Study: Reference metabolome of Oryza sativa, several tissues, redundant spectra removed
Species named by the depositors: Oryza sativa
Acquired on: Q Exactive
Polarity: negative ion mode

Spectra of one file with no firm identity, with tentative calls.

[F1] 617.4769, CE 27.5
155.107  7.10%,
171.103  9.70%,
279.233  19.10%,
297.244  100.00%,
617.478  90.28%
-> Ranked ion formulas (unconfirmed): C38H65O6-, score 0.78. If right, neutral C38H66O6, [M-H]-.

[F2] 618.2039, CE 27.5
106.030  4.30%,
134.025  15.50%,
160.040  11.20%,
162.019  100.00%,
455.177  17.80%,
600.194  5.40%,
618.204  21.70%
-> Ranked ion formulas (unconfirmed): C27H40NO11S2-, score 0.08.

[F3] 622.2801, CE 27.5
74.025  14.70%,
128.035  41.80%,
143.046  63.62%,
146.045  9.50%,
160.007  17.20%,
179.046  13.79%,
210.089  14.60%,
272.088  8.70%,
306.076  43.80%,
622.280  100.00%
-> Small ions: 143.046 C5H7N2O3-, 128.035 C5H6NO3-, 74.025 C2H4NO2-. Often a marker: 74.025 (glycinate); isomers are possible. Ranked ion formulas (unconfirmed): C30H44N3O9S-, score 0.10.
